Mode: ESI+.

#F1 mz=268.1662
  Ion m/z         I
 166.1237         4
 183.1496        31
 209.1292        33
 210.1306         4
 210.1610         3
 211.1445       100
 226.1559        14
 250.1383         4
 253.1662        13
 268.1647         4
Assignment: Tentative formulas, best first: C13H22N3O3+, score 0.10. Losses from the precursor: C2H2O to 226.1559. RT 2.0 min.

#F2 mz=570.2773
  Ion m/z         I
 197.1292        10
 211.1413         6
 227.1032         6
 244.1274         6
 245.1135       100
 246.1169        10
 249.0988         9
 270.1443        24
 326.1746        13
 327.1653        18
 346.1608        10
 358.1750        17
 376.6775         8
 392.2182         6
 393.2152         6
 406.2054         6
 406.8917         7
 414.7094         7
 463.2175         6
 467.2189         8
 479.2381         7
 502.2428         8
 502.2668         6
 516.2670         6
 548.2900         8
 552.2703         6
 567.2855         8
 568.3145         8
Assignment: Tentative formulas, best first: C28H45NO9P+, score 0.23. RT 3.4 min.

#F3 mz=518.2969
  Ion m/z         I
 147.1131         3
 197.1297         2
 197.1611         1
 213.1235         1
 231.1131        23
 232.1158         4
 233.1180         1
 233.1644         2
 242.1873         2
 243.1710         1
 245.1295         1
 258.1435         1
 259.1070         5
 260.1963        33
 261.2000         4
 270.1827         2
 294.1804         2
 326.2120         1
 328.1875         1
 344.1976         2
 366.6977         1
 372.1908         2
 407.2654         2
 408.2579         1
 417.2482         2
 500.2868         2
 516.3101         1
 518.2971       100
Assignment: Likely formula C26H39N5O6 ([M+H]+, ion C26H40N5O6+). RT 4.3 min.
Candidates for C26H39N5O6 [M+H]+, with the chance of each: CC(C)CC(NC(=O)C(Cc1ccccc1)NC(=O)C1CCC(=O)N1)C(=O)NC(CCCCN)C(=O)O (in silico) 11% | not listed 89%
Assigned peaks: 518.2971 C26H40N5O6+ precursor | 500.2868 C26H38N5O5+ (loss of H2O) | 417.2482 C22H33N4O4+ (loss of C4H7NO2) | 407.2654 C21H35N4O4+ (loss of C5H5NO2) | 372.1908 C20H26N3O4+ (loss of C6H14N2O2) | 344.1976 C19H26N3O3+ (loss of C7H14N2O3) | 328.1875 C15H26N3O5+ (loss of C11H14N2O) | 294.1804 C15H24N3O3+ | 260.1963 C12H26N3O3+ | 259.1070 C14H15N2O3+ | 242.1873 C12H24N3O2+ | 233.1644 C14H21N2O+ | 231.1131 C13H15N2O2+ | 213.1235 C10H17N2O3+ | 197.1297 C10H17N2O2+ | 147.1131 C6H15N2O2+

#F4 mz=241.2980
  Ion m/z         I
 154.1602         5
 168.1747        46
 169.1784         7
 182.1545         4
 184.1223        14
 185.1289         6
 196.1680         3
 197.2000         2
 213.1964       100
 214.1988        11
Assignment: Not annotated. RT 6.7 min.

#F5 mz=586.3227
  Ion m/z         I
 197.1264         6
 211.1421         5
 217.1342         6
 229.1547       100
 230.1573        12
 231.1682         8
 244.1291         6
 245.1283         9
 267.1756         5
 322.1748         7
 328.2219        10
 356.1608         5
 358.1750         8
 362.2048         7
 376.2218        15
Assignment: Tentative composition C30H44N5O7+. RT 6.8 min.
Assigned peaks: 376.2218 C20H30N3O4+ | 358.1750 C19H24N3O4+ | 356.1608 C19H22N3O4+ | 328.2219 C16H30N3O4+ | 322.1748 C16H24N3O4+ | 267.1756 C19H23O+ | 245.1283 C14H17N2O2+ | 244.1291 C10H18N3O4+ | 229.1547 C11H21N2O3+ | 217.1342 C13H17N2O+

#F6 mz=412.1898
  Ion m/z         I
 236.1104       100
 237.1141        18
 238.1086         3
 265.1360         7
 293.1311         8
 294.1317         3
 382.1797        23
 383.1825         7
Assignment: Likely Lipothiazole D, CC(C)CCCCCc1nc(C=CC(=O)NCC(=O)NC(CO)C(=O)O)cs1 or a close isomer (C19H29N3O5S, [M+H]+). RT 9.8 min.
Assigned peaks: 382.1797 C18H28N3O4S+ (loss of CH2O) | 293.1311 C15H21N2O2S+ (loss of C4H9NO3) | 265.1360 C14H21N2OS+ (loss of C5H9NO4) | 236.1104 C13H18NOS+ (loss of C6H12N2O4)

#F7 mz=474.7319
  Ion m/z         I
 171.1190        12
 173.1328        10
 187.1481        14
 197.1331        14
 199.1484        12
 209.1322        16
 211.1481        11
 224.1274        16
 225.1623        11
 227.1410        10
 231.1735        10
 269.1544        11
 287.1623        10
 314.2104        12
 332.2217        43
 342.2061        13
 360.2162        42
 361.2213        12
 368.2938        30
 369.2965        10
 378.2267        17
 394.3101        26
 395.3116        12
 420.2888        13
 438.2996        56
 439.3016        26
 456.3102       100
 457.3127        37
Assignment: By mass alone: 173.1328 C13H17+. RT 10.8 min.

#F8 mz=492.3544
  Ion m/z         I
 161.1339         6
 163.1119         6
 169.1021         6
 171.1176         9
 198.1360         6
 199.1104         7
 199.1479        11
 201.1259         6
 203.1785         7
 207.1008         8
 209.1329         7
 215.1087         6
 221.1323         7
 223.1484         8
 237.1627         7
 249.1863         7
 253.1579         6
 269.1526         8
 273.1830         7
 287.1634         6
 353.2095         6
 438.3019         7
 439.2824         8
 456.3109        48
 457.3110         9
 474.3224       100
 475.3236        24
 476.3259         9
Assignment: By mass alone: 171.1176 C13H15+, 169.1021 C13H13+. RT 10.8 min.

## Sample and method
Organism: Sorangium cellulosum
Acquired on: maXis 4G
Study design: Method development for SPL-MS2, a data acquisition approach for LC-MS2 of myxobacterial extracts, compared with standard auto-MS2. Two Sorangium cellulosum strains were grown in several media, and extracts pooled from three biological replicates were measured in technical triplicate, together with medium blanks.
Medium: H medium
Strain: So ceGT47
Extract: culture extract
Method: SPL-MS2
Project: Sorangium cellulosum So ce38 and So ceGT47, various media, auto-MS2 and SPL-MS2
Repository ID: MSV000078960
